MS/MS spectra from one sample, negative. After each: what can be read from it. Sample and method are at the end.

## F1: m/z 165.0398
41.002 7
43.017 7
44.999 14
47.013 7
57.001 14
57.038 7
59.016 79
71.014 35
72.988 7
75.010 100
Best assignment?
Ion formula C5H9O6-; adduct and structure open. Much of the strong signal is not assigned to this ion. RT 350 s.

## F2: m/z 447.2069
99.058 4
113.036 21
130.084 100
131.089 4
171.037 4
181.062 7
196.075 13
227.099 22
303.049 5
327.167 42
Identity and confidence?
Likely formula C18H32N4O9 ([M-H]-, ion C18H31N4O9-). RT 355 s.

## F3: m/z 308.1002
87.010 100
118.051 100 C4H8NO3-
134.059 25 C8H8NO-
153.072 25
164.029 25
164.042 25
167.045 25
170.044 25 C7H8NO4-
189.067 25
308.101 25 C11H18NO9- precursor
What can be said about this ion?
Likely formula C11H19NO9 ([M-H]-, ion C11H18NO9-). A better scan would help confirm this. RT 361 s.
Structure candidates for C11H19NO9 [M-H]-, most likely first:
N-acetylneuraminate, CC(=O)NC1C(O)CC(O)(C(=O)O)OC1C(O)C(O)CO 0.31
Aceneuramic acid, CC(=O)NC(C(O)CC(=O)C(=O)O)C(O)C(O)C(O)CO 0.06
CC(=O)NC(C(O)C(O)CO)C1OC(O)(C(=O)O)CC1O 0.03
something else 0.60

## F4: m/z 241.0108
41.998 5
59.016 21
62.965 5
71.013 10 C3H3O2-
74.028 5
78.958 100 O3P-
96.969 51 H2O4P-
120.969 10 C2H2O4P-
150.983 16
241.008 16 C6H10O8P- precursor
Identity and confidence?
Likely formula C6H11O8P ([M-H]-, ion C6H10O8P-). The spectrum may be mixed. RT 352 s.

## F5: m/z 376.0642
61.992 20
74.025 40 C2H4NO2-
78.961 40
82.040 20 C3H4N3-
110.984 80 CH4O4P-
118.053 60
124.053 60
133.020 40
150.042 100
376.061 40 C11H15N5O8P- precursor
Identity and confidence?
Ion formula probably C11H15N5O8P-. A better scan would help confirm this. RT 353 s.

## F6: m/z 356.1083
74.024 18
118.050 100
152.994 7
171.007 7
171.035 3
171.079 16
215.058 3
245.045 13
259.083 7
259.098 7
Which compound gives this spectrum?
Small ions: 118.050 C4H8NO3-, 74.024 C2H4NO2-. Commonly read as 74.024 (glycinate), though other structures fit. The spectrum may be mixed. RT 348 s.

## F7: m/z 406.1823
59.018 100
88.041 40 C3H6NO2-
89.022 60
100.038 100
101.024 80 C4H5O3-
119.034 80 C4H7O4-
158.093 60 C6H12N3O2-
160.060 40 C6H10NO4-
185.089 80
243.074 60
What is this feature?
Likely formula C16H29N3O9 ([M-H]-, ion C16H28N3O9-). A better scan would help confirm this. RT 353 s.

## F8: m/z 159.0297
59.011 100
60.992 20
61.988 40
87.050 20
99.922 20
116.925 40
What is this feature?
Ion formula probably C6H7O5-. A better scan would help confirm this. Much of the strong signal is not assigned to this ion. RT 358 s.

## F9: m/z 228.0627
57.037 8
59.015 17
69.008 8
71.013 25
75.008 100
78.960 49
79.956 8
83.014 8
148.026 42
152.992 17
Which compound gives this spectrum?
Small ions: 83.014 C4H3O2-, 75.008 C2H3O3-, 71.013 C3H3O2-, 69.008 C2HN2O-, 59.015 C2H3O2-. Formula candidates: C6H15NO6P- 0.13. RT 358 s.

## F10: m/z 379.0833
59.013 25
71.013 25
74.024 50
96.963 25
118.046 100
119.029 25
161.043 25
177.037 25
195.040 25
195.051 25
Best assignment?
Small ions: 74.024 C2H4NO2-, 71.013 C3H3O2-, 59.013 C2H3O2-. Commonly read as 74.024 (glycinate), though other structures fit. RT 357 s.

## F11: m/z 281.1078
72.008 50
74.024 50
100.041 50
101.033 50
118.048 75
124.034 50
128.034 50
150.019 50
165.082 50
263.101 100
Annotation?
Small ions: 100.041 C4H6NO2-, 74.024 C2H4NO2-, 72.008 C2H2NO2-. Commonly read as 74.024 (glycinate), though other structures fit. RT 362 s.

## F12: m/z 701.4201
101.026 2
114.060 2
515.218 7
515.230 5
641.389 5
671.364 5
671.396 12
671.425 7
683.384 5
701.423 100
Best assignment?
Formula candidates: C42H55F2N4O3- 0.30. RT 351 s.

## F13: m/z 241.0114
59.013 30 C2H3O2-
62.966 10
71.015 20 C3H3O2-
73.027 10
78.960 69 O3P-
83.011 10
89.025 20 C3H5O3-
96.970 100 H2O4P-
116.924 10
120.961 10
Annotation?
Likely formula C6H11O8P ([M-H]-, ion C6H10O8P-). The spectrum may be mixed. RT 352 s.

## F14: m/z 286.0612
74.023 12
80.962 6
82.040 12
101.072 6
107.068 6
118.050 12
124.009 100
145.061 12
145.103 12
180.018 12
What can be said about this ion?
Mass differences fit C6H10O5 to 124.009. Small ions: 118.050 C4H8NO3-, 101.072 C4H9N2O-, 74.023 C2H4NO2-. RT 352 s.

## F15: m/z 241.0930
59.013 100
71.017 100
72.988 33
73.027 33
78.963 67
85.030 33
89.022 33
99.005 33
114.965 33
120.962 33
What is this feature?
Ion formula probably C8H17O8-. A better scan would help confirm this. Much of the strong signal is not assigned to this ion. The spectrum may be mixed. RT 363 s.

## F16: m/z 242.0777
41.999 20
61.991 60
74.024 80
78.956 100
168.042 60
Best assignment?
Ion formula C7H17NO6P-; adduct and structure open. A better scan would help confirm this. Much of the strong signal is not assigned to this ion. RT 356 s.

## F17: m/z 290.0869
43.018 4
58.028 4
71.011 8
81.036 4
87.010 28
108.046 6 C6H6NO-
112.043 5
126.054 5 C6H8NO2-
128.034 100 C5H6NO3-
200.058 7
What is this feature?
Likely formula C11H17NO8 ([M-H]-, ion C11H16NO8-). RT 352 s.

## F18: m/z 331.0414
78.960 100 O3P-
96.970 9 H2O4P-
119.049 4 C8H7O-
152.992 13
153.001 9
171.007 75 C3H8O6P-
180.060 4
204.960 4
Identity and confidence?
Ion formula probably C9H16O11P-. A better scan would help confirm this. RT 362 s.

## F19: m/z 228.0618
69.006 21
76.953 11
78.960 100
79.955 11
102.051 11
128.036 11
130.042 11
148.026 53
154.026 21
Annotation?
Formula candidates: C6H15NO6P- 0.19. RT 360 s.

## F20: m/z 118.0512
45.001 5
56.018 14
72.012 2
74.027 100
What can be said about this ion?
Ion formula probably C4H8NO3-. May be an in-source fragment. Much of the strong signal is not assigned to this ion. RT 348 s.

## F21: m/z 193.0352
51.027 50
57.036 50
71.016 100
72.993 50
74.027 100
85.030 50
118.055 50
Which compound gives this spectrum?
Ion formula C6H9O7-; adduct and structure open. Much of the strong signal is not assigned to this ion. RT 354 s.

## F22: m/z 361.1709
59.015 20 C2H3O2-
74.024 20 C2H4NO2-
88.042 40
114.019 20 C4H4NO3-
118.051 80 C4H8NO3-
131.084 60
173.097 100 C12H13O-
195.071 40
242.093 40 C13H12N3O2-
273.121 40 C10H17N4O5- (C4H8O2 lost)
Which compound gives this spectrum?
Likely formula C12H22N4O5 ([M+CH3COO]-, ion C14H25N4O7-). Another ion of the same compound would help confirm this. The spectrum may be mixed. RT 350 s.

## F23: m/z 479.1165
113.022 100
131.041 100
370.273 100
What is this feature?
Ion formula probably C16H28ClO14-. Another ion of the same compound would help confirm this. Much of the strong signal is not assigned to this ion. RT 364 s.

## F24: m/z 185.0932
42.000 50 CNO-
70.030 25 C3H4NO-
71.014 100 C3H3O2-
88.040 50 C3H6NO2- (C5H7NO lost)
114.015 25
131.081 75 C5H11N2O2- (C3H2O lost)
141.098 25
Which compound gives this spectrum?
Ion formula probably C8H13N2O3-. A better scan would help confirm this. RT 349 s.

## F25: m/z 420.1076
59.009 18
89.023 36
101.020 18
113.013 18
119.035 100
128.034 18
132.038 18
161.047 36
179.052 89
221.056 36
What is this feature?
Ion formula probably C14H25ClNO11-. What was isolated is the M+2 isotope of that ion. RT 360 s.

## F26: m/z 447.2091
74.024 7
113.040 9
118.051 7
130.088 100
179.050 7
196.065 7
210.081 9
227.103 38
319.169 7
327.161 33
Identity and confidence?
Ion formula C18H31N4O9-; adduct and structure open. A better scan would help confirm this. RT 351 s.

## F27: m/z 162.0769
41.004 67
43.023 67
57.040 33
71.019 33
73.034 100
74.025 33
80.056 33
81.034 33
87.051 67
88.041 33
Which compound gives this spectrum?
Ion formula probably C6H12NO4-. Much of the strong signal is not assigned to this ion. RT 353 s.

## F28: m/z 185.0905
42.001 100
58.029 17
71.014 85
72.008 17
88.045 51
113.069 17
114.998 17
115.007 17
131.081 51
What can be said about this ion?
Small ions: 131.081 C5H11N2O2-, 72.008 C2H2NO2-, 58.029 C2H4NO-. RT 350 s.

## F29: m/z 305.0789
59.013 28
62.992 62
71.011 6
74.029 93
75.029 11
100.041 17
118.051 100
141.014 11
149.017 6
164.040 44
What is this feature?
Small ions: 100.041 C4H6NO2-, 59.013 C2H3O2-. RT 361 s.

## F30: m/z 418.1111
59.014 67 C2H3O2-
71.011 33
74.024 67 C2H4NO2-
85.028 33 C4H5O2-
89.026 67
113.025 100
118.046 67
119.032 33
161.038 33
171.037 67
Identity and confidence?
[M+Cl]- of C14H25NO11; a weak lead is Gal.beta.1-4GlcNAc, CC(=O)NC1C(O)OC(CO)C(OC2OC(CO)C(O)C(O)C2O)C1O or something close to it. RT 355 s.
Structure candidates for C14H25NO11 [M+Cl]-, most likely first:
Glycan Lacto-N-biose, CC(=O)NC1C(O)OC(CO)C(O)C1OC1OC(CO)C(O)C(O)C1O 0.29
beta-GalNAc-(1->4)-Gal, CC(=O)NC1C(OC2C(CO)OC(O)C(O)C2O)OC(CO)C(O)C1O 0.09
Gal.beta.1-4GlcNAc, CC(=O)NC1C(O)OC(CO)C(OC2OC(CO)C(O)C(O)C2O)C1O 0.07
beta-Galp-(1->6)-GlcNAcp, CC(=O)NC1C(O)OC(COC2OC(CO)C(O)C(O)C2O)C(O)C1O 0.06
GlcNAcbeta1-3Galbeta, CC(=O)NC1C(OC2C(O)C(O)OC(CO)C2O)OC(CO)C(O)C1O 0.05
something else 0.44

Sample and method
Organism: Homo sapiens
MS platform: ABI Sciex 6600 TripleTOF
Preparation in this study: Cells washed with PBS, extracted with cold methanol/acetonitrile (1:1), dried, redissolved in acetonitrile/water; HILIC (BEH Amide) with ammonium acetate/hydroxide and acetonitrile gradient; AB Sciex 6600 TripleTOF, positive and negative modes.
Material: Cultured cells
Genotype: circLARP2 knockout
Strain: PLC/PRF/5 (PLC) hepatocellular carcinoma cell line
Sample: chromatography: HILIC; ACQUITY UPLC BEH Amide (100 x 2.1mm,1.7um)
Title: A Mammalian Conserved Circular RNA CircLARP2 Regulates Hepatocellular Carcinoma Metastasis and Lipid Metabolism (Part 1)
